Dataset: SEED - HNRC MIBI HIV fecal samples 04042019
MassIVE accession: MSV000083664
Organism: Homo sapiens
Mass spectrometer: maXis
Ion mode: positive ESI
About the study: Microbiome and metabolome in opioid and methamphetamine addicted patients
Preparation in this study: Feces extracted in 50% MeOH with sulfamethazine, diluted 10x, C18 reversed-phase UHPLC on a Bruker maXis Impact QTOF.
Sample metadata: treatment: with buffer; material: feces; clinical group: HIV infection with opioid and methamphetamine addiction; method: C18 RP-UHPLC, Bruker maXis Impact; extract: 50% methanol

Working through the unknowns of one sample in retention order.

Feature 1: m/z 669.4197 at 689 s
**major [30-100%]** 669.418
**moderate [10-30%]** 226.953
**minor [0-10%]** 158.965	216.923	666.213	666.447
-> Composition C34H62NaO11+; not identified further. This ion alone may not settle the call.

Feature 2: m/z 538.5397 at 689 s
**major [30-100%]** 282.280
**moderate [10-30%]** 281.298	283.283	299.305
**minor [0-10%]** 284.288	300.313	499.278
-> Best ion formula, uncertain: C34H69N2O2+. What was isolated is the M+1 isotope of that ion. Confidence 0.66.

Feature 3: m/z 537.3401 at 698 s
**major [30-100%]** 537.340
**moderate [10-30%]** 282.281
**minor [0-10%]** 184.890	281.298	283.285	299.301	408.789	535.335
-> Best ion formula, uncertain: C28H50NaO8+. This ion alone may not settle the call.

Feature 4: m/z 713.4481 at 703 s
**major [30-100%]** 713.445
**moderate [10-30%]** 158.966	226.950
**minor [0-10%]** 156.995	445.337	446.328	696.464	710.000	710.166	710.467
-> Composition C36H66NaO12+; not identified further. This ion alone may not settle the call.

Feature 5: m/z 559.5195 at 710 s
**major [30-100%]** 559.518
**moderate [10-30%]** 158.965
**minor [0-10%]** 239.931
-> Reads as inorganic or metal-containing ion. A better scan would help confirm this. Confidence 0.78.

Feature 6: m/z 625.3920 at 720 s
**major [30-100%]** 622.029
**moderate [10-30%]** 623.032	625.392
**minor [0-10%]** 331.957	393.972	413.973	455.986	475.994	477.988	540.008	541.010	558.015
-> Composition C32H58NaO10+; not identified further. This ion alone may not settle the call. Much of the strong signal is not assigned to this ion.

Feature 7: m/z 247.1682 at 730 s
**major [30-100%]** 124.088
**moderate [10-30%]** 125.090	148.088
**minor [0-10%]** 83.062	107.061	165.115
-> Best ion formula, uncertain: C12H19N6+. Confidence 0.74.
Peak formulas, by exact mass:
  165.115 C8H13N4+ loss of C4H6N2
  148.088 C8H10N3+ loss of C4H9N3
  124.088 C6H10N3+
  107.061 C6H7N2+
  83.062 C4H7N2+

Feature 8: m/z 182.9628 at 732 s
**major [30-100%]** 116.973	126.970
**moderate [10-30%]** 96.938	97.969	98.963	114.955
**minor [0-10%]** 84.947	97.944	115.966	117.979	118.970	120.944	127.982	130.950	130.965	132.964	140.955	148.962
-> Reads as inorganic or metal-containing ion. Confidence 0.80.

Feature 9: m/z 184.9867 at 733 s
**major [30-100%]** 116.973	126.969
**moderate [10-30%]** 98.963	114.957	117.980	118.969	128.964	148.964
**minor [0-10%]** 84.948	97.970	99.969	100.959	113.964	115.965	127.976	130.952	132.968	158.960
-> Reads as inorganic or metal-containing ion. Confidence 0.80.

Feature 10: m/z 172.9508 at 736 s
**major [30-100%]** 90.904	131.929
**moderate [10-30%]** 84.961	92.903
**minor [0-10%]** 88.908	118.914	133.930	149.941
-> Reads as inorganic or metal-containing ion. Confidence 0.80.

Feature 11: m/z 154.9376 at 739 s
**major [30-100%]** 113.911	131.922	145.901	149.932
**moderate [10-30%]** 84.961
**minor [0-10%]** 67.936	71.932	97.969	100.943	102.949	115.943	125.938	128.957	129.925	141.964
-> Reads as inorganic or metal-containing ion. Confidence 0.80.

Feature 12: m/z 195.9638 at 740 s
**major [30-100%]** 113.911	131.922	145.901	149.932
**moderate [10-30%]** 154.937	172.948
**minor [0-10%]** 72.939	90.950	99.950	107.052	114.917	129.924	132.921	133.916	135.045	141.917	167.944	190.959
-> Reads as inorganic or metal-containing ion. Confidence 0.80.

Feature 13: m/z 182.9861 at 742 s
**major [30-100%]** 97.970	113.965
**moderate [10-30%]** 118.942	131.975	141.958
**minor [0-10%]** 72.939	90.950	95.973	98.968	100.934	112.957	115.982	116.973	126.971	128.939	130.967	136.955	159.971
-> Reads as inorganic or metal-containing ion. Confidence 0.80.
